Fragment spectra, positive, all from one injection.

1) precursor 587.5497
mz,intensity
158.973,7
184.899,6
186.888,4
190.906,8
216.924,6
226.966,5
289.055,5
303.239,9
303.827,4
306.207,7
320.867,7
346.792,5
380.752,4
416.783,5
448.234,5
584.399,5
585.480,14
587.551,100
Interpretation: Tentative composition C36H72N2NaO2+. Another ion of the same compound would help confirm this. Retention time: 528 s.

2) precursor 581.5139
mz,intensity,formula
83.086,23,C6H11+
97.101,35,C7H13+
111.117,18,C8H15+
139.147,9,C10H19+
149.131,8,
153.129,14,C10H17O+
169.125,8,C10H17O2+
175.143,11,
193.158,9,C13H21O+
197.157,11,C12H21O2+
221.231,9,
245.227,16,C18H29+
263.238,100,C18H31O+
264.240,19,
281.249,83,C18H33O2+
282.251,13,
283.260,27,
299.259,72,C18H35O3+
Interpretation: Ion C36H69O5+, likely [M+H]+ of C36H68O5; structure open. Likely class: Fatty Acyls. (p = 0.84). Retention time: 544 s.
Possible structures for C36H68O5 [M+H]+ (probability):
- 12-[(Z,12R)-12-hydroxyoctadec-9-enoyl]oxyoctadecanoic acid, CCCCCCC(O)CC=CCCCCCCCC(=O)OC(CCCCCC)CCCCCCCCCCC(=O)O 0.13
- 10-[(E)-17-carboxyheptadec-6-en-9-yl]oxyoctadecanoic acid, CCCCCC=CCC(CCCCCCCCC(=O)O)OC(CCCCCCCC)CCCCCCCCC(=O)O 0.04
- other 0.83

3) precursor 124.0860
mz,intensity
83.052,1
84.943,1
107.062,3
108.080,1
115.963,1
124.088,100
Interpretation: Tentative composition C6H10N3+. This scan alone may not settle the call. Retention time: 530 s.

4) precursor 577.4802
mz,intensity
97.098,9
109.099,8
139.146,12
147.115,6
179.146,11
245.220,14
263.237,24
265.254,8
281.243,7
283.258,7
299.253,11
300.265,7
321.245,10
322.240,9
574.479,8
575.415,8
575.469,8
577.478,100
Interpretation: No formula scored well. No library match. Retention time: 544 s.

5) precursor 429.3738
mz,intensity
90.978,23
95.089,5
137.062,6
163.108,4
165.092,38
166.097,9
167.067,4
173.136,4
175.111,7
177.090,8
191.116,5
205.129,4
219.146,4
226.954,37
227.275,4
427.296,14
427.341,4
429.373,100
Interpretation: Tentative composition C29H49O2+. Retention time: 545 s.

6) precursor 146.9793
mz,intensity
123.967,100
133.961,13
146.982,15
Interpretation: Likely inorganic or metal-containing ion. (p = 0.80). Retention time: 517 s.

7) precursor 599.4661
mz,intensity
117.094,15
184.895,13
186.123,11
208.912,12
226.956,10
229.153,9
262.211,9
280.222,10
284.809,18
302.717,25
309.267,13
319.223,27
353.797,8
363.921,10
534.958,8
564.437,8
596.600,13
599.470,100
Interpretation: Tentative composition C38H63O5+. This scan alone may not settle the call. Some main peaks are unassigned, so the spectrum may be mixed. Retention time: 537 s.

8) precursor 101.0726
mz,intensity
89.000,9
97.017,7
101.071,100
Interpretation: Composition C4H9N2O+; not identified further. This scan alone may not settle the call. Retention time: 514 s.

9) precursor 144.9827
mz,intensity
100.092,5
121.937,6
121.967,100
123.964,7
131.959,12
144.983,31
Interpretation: Likely inorganic or metal-containing ion. (p = 0.80). Retention time: 515 s.

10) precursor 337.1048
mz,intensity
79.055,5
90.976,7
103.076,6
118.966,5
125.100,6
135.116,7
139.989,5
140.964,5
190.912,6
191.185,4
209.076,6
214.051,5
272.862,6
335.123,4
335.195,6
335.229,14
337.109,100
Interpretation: Tentative composition C18H18NaO5+. This scan alone may not settle the call. Retention time: 523 s.

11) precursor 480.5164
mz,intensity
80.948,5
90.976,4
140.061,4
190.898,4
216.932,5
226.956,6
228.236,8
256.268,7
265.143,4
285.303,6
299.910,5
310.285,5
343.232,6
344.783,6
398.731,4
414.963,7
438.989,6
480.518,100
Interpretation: Tentative composition C32H66NO+. This scan alone may not settle the call. Retention time: 529 s.

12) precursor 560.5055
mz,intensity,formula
97.072,9,
184.891,10,
218.149,11,
226.949,22,
255.237,11,
262.254,100,C18H32N+
263.232,14,
263.258,41,
265.244,9,
265.973,11,
282.278,28,C18H36NO+
309.331,11,
310.305,23,
433.037,10,
517.332,9,
524.487,15,C36H62NO+ (2 H2O lost)
542.503,70,C36H64NO2+ (H2O lost)
543.498,33,
Interpretation: Tentative composition C36H66NO3+. (p = 0.77). Retention time: 541 s.

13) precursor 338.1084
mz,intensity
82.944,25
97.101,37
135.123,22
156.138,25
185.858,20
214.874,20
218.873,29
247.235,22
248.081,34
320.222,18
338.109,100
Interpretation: Tentative composition C18H18NaO5+. The selected precursor is its M+1 isotope peak. Retention time: 513 s.

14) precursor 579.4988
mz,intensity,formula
83.086,13,C6H11+
97.101,35,C7H13+
111.118,15,C8H15+
123.118,17,C9H15+
125.131,18,C9H17+
139.112,13,C9H15O+
147.119,23,C11H15+
197.157,16,C12H21O2+
225.189,14,
245.225,39,C18H29+
263.238,90,C18H31O+
264.242,15,
281.246,100,C18H33O2+
299.257,17,C18H35O3+
543.482,32,C36H63O3+ (2 H2O lost)
544.487,13,
562.519,31,
576.447,12,
Interpretation: Tentative composition C36H67O5+. (p = 0.79). Retention time: 526 s.
Possible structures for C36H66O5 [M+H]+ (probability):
- CCCCCCC(O)CC=CCCCCCCCC(=O)OC(CC=CCCCCCCCC(=O)O)CCCCCC 0.12
- CCCCCCC(O)CC=CCCCCCCCC(=O)OC(=O)CCCCCCCC=CCC(O)CCCCCC 0.07
- CCCCCC=CCC(CCCCCCCCC(=O)O)OC(CC=CCCCCC)CCCCCCCCC(=O)O 0.06
- CCCCCC=CCCC(CCCCCCCC(=O)O)OC(CCC=CCCCCC)CCCCCCCC(=O)O 0.05
- other 0.70

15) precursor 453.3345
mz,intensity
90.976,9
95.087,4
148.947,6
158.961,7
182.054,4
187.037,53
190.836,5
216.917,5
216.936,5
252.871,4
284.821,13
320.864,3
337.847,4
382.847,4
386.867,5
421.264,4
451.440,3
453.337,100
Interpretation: Tentative composition C30H45O3+. This scan alone may not settle the call. Retention time: 546 s.

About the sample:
Organism: Homo sapiens
MS platform: impact
Sample metadata: time: day 2; method: C18 reverse phase, ESI positive, Maxis Impact HD; extract: ethanol-water (9:1); material: feces; clinical group: healthy
Title: Malawi Legume Study
